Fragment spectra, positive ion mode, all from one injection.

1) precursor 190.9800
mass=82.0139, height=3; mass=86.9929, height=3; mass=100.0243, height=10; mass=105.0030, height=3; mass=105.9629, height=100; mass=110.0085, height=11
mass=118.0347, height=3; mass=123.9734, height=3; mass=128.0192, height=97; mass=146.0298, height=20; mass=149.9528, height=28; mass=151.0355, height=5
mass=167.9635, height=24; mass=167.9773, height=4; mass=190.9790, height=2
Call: Likely inorganic or metal-containing ion. A better scan would help confirm this. RT 0.2 min.

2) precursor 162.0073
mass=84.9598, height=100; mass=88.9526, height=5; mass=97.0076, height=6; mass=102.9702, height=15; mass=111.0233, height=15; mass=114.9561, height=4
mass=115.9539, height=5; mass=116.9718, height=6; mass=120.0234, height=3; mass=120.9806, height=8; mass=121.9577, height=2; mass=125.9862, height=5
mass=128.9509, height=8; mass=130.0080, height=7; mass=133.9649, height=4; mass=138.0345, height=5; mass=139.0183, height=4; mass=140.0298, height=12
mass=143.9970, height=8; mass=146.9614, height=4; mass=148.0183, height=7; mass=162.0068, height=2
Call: Likely inorganic or metal-containing ion. RT 0.4 min.

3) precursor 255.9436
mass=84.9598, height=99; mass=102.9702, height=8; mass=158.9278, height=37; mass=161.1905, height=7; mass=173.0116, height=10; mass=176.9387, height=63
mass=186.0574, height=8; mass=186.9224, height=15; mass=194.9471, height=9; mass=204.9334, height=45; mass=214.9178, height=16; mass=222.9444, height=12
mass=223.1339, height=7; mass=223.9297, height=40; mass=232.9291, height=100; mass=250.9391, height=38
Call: Likely inorganic or metal-containing ion. RT 0.3 min.

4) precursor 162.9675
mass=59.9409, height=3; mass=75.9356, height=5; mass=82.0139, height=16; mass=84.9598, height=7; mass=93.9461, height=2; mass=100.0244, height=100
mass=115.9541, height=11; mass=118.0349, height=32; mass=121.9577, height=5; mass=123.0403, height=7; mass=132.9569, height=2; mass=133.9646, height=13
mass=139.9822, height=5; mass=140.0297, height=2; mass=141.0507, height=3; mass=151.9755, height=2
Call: Likely inorganic or metal-containing ion. RT 0.3 min.

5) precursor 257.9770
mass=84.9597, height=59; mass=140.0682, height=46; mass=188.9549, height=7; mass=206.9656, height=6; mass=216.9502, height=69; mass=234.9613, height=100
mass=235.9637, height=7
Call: Likely inorganic or metal-containing ion. RT 0.3 min.

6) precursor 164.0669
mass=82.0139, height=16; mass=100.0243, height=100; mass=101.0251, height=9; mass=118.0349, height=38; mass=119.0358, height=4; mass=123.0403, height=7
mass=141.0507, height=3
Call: Probably not a sample metabolite as such: magnesium adduct ion, MgC6H10N3O+. RT 0.3 min.

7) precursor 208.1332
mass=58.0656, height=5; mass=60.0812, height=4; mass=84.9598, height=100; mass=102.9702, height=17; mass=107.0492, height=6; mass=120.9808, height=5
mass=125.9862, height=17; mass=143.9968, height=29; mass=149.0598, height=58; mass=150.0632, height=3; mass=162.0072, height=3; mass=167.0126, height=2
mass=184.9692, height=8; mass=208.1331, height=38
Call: Best ion formula, uncertain: C12H18NO2+. Much of the strong signal is not assigned to this ion. RT 0.3 min.

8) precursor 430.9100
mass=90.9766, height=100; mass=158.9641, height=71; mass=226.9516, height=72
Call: Likely inorganic or metal-containing ion. RT 0.3 min.

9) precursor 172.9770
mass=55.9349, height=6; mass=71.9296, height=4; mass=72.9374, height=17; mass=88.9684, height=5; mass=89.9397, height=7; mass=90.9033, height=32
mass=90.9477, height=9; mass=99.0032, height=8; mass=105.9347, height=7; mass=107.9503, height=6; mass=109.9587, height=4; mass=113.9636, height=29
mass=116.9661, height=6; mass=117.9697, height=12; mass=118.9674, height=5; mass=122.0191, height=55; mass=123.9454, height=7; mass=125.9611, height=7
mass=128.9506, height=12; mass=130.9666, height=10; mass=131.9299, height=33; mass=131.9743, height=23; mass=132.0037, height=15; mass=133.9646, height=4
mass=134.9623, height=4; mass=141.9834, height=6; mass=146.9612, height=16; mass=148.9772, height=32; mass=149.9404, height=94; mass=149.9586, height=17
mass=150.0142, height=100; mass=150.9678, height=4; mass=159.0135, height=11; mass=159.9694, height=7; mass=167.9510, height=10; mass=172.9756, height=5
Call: Likely inorganic or metal-containing ion. RT 0.3 min.

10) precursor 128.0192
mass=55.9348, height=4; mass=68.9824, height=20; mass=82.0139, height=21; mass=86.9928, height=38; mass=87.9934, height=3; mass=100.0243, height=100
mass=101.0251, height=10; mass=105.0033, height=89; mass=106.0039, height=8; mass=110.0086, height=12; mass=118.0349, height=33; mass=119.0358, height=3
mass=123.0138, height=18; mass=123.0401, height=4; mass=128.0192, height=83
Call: Probably not a sample metabolite as such: magnesium adduct ion, MgC3H6NO3+. RT 0.2 min.

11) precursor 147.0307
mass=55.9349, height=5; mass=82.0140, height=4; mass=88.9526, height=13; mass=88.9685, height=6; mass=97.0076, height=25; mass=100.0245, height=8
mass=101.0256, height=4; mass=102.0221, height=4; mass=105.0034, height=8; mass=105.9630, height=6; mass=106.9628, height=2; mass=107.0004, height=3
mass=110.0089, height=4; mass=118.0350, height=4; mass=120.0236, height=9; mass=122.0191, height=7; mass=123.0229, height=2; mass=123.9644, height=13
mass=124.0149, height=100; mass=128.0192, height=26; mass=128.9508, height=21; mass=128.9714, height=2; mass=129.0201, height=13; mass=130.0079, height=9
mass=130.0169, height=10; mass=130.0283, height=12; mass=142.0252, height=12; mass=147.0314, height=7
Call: Likely inorganic or metal-containing ion. A better scan would help confirm this. RT 0.3 min.

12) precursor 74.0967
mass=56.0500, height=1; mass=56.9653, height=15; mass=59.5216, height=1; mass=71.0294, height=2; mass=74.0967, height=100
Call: Best ion formula, uncertain: C4H12N+. A better scan would help confirm this. RT 0.3 min.

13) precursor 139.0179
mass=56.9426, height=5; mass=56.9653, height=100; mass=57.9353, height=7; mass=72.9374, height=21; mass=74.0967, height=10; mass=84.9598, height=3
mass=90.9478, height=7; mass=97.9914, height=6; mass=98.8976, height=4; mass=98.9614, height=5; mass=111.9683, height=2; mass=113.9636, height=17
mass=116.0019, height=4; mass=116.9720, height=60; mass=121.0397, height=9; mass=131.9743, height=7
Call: Likely inorganic or metal-containing ion. RT 0.3 min.

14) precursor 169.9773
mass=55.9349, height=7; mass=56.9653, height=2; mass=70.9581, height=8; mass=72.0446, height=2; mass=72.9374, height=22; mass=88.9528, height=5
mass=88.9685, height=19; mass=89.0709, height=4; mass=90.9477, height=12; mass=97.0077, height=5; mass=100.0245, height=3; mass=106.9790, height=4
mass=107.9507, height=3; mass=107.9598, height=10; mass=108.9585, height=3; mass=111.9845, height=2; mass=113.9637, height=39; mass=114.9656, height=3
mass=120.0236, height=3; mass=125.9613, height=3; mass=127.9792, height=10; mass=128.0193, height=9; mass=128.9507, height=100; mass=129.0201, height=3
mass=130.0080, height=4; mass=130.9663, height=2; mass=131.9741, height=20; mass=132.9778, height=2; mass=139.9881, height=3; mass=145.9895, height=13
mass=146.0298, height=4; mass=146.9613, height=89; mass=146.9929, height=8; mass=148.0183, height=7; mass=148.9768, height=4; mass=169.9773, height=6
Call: Likely inorganic or metal-containing ion. RT 0.3 min.

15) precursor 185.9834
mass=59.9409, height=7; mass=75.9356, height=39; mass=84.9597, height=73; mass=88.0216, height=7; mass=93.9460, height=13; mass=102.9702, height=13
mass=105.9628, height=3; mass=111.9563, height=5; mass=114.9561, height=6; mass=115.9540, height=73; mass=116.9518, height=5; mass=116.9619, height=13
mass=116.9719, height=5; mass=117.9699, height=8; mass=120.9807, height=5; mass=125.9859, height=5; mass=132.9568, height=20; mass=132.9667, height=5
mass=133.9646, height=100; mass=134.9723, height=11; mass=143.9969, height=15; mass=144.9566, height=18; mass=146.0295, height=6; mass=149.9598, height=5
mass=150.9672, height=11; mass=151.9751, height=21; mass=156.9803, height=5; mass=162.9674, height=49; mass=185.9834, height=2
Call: Likely inorganic or metal-containing ion. RT 0.3 min.

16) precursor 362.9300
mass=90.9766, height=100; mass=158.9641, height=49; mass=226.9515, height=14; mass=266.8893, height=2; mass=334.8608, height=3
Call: Probably not a sample metabolite as such: salt cluster ion, C2H9O10SNa6+. RT 0.3 min.

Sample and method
Mass spectrometer: Q Exactive
Preparation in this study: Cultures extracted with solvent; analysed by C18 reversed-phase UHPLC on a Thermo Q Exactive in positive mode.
This injection: run type: standard; method: C18 RP-UHPLC positive, Q Exactive
Project: cheese cultures - Jan 2018
Keywords: cheese, bacteria, fungi, untargeted
Accession: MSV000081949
